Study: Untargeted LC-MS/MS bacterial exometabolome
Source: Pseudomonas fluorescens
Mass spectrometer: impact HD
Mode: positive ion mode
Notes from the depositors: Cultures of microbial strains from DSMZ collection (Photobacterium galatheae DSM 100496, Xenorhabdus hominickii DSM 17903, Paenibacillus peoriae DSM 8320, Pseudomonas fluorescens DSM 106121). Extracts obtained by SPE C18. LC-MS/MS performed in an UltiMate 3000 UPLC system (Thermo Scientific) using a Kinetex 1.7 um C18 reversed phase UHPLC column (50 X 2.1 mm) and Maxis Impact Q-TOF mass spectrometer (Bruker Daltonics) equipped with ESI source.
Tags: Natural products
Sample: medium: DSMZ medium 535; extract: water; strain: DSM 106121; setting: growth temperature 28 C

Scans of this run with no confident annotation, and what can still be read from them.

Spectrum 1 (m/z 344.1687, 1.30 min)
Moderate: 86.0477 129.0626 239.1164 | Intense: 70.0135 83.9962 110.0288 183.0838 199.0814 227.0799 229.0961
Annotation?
No confident formula. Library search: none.

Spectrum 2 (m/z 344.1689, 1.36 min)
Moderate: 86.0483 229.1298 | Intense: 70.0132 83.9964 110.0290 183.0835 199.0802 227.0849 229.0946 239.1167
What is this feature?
No confident formula. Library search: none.

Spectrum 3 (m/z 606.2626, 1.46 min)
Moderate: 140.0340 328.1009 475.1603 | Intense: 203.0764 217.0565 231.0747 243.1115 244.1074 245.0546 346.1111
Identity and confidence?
Fragments with one fitting formula: 140.0340 C6H6NO3+. No confident formula. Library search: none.

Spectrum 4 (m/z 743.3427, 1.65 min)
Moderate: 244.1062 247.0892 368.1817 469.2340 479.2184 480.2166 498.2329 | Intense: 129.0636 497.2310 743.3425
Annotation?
No confident formula. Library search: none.

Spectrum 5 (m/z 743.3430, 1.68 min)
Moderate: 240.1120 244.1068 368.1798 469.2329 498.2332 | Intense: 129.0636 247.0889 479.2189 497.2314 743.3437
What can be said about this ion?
No confident formula. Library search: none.

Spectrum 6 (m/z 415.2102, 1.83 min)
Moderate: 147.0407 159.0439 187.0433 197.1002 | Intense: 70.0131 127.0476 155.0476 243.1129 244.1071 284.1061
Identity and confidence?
No confident formula. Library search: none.

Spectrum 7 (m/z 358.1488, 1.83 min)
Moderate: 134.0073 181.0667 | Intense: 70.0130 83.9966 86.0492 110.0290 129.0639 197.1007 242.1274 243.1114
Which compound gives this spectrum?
No confident formula. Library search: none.

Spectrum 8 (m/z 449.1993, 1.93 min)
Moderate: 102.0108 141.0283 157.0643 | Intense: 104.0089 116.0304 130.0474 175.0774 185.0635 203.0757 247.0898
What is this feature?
Fragments with one fitting formula: 141.0283 C5H5N2O3+. No confident formula. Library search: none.

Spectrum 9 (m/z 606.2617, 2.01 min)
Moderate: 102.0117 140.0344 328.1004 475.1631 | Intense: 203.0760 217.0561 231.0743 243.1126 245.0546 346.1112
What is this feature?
Fragments with one fitting formula: 140.0344 C6H6NO3+. No confident formula. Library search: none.

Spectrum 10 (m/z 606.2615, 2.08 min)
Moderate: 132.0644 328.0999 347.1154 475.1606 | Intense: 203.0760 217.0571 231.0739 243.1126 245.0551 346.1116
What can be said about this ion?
Fragments with one fitting formula: 132.0644 C5H10NO3+. No confident formula. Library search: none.

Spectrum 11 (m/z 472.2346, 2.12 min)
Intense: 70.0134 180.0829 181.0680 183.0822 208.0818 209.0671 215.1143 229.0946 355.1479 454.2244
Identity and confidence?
Precursor loses H2O to 454.2244. No confident formula. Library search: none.

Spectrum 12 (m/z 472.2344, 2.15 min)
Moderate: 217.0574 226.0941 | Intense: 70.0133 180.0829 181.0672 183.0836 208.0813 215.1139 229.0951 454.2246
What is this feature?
Precursor loses H2O to 454.2246. No confident formula. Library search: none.

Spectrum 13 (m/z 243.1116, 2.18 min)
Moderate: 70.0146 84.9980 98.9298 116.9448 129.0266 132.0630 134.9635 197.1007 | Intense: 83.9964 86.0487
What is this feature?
Ranked ion formulas (unconfirmed): C14H15N2O2+ 0.19. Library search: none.

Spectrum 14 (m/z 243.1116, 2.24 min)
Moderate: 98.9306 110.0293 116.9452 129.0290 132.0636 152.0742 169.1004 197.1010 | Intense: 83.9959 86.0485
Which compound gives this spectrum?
Ranked ion formulas (unconfirmed): C14H15N2O2+ 0.22. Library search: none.

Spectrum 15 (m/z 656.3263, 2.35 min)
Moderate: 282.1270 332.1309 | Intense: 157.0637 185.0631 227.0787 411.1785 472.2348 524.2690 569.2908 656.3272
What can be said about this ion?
No confident formula. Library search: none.

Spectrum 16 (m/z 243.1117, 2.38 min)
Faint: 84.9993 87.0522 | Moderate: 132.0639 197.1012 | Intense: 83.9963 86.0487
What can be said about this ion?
Ranked ion formulas (unconfirmed): C14H15N2O2+ 0.19. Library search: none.

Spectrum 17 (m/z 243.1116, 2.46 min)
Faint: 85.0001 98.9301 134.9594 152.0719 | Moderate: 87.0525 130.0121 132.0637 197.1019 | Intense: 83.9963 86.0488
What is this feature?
Ranked ion formulas (unconfirmed): C14H15N2O2+ 0.32. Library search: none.

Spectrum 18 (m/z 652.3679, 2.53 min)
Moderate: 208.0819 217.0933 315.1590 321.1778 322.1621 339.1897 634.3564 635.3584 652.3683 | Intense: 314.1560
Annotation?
Precursor loses H2O to 634.3564. No confident formula. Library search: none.

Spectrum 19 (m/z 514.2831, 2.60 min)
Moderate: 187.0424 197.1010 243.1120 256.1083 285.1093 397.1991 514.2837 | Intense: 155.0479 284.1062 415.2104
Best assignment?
No confident formula. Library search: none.

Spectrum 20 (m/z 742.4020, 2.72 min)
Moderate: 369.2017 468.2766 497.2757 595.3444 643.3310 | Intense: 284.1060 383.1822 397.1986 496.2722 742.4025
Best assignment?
Ranked ion formulas (unconfirmed): C44H56NO9+ 0.09. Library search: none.

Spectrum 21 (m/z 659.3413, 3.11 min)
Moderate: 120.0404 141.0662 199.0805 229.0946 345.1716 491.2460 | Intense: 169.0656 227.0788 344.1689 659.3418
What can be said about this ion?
Ranked ion formulas (unconfirmed): C31H51N2O13+ 0.18. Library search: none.

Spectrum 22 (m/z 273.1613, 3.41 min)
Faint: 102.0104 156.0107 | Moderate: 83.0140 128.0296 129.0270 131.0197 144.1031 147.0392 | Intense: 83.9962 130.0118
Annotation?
Fragments with one fitting formula: 83.0140 C4H3O2+. No confident formula. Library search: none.

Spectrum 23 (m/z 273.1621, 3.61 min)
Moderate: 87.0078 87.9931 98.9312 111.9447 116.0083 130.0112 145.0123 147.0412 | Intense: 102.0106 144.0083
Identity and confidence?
Ranked ion formulas (unconfirmed): C16H21N2O2+ 0.25. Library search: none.

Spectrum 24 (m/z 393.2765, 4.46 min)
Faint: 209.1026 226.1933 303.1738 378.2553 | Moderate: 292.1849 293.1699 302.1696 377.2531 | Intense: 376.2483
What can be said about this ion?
Precursor loses NH3 to 376.2483. Ranked ion formulas (unconfirmed): C22H37N2O4+ 0.77. The first would be C22H36N2O4 as [M+H]+. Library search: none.

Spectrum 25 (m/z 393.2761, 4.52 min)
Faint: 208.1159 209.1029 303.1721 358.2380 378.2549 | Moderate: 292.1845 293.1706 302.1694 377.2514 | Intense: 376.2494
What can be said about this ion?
Precursor loses NH3 to 376.2494. Ranked ion formulas (unconfirmed): C22H37N2O4+ 0.72. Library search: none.

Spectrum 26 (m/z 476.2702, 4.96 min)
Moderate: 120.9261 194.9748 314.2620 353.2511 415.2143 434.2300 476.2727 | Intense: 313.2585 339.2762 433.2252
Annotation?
Ranked ion formulas (unconfirmed): C23H42NO7S+ 0.16. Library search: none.

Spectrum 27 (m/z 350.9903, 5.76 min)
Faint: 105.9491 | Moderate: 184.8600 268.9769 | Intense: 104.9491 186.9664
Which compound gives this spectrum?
Reads as inorganic or metal-containing ion. Confidence 0.80.

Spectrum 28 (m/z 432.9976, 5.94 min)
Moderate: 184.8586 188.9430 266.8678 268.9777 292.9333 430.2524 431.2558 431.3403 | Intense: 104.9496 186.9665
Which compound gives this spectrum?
Reads as inorganic or metal-containing ion. Confidence 0.80.

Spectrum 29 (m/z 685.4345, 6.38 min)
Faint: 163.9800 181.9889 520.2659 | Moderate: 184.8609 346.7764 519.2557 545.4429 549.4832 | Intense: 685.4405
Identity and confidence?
Ion formula probably C42H63NaO4P+. This ion alone may not settle the call.

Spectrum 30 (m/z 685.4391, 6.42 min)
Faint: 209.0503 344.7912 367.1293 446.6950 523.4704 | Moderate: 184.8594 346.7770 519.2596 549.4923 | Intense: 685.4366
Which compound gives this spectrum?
Ion formula probably C42H63NaO4P+. This ion alone may not settle the call.
